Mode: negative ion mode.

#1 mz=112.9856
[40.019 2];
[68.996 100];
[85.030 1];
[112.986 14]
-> Likely Trifluoroacetic acid, O=C(O)C(F)(F)F (C2HF3O2, [M-H]-). (p = 0.82). RT = 6.3 min CE 77.
Structure candidates for C2HF3O2 [M-H]-, most likely first: Trifluoroacetic acid, O=C(O)C(F)(F)F: 0.82; none of these: 0.18

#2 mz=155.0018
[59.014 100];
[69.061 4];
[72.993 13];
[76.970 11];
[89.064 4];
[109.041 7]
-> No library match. Tentative formulas, best first: C3H7O5S- (score 0.76, explains 72%). The first would be C3H8O5S as [M-H]-. By mass alone: 59.014 C2H3O2-. RT = 6.3 min CE 77.

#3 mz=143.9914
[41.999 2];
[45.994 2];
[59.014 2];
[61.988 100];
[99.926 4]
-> Likely salt cluster ion: C2H3NO5Na-. A better scan would help confirm this. (p = 0.95). RT = 6.3 min CE 77.

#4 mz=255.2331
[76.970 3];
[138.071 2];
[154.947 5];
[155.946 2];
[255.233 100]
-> Best ion formula, uncertain: C16H31O2-. RT = 6.3 min CE 77.

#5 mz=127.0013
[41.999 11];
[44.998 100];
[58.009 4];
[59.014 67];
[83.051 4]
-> Likely salt cluster ion: C3H4O4Na-. (p = 0.97). RT = 6.3 min CE 77.

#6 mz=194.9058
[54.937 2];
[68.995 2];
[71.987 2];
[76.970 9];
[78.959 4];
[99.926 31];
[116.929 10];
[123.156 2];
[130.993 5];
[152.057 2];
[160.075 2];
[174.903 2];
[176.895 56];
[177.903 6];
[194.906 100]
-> Likely inorganic or metal-containing ion. (p = 0.80). RT = 6.3 min CE 77.

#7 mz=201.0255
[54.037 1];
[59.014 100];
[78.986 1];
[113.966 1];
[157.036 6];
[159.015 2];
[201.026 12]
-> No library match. Tentative formulas, best first: C5H13O4S2- (score 0.23, explains 65%). RT = 6.3 min CE 77.

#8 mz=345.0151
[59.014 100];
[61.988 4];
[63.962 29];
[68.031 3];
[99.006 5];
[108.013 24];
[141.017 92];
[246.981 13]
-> Likely salt cluster ion: C8H13O9Na4-. (p = 0.79). RT = 6.3 min CE 77.

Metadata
Sample origin: Mus musculus
Acquired on: Thermo orbitrap exploris 240
Preparation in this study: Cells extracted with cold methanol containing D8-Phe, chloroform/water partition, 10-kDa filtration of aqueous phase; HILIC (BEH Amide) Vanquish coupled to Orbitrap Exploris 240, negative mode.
Study design: Differentiated mouse brown adipocytes, control (empty vector) and MBC knockout, were traced with 13C-labelled branched-chain amino acids (Leu, Ile, Val) to follow carbon flux. Cells were collected at 2, 6 and 24 h after switching to the tracer medium, with unlabeled control cells.
Sample: material: differentiated brown adipocytes; genotype: control (empty vector); time: 24 h; treatment: 13C-labelled BCAA (Leu, Ile, Val) tracer
Title: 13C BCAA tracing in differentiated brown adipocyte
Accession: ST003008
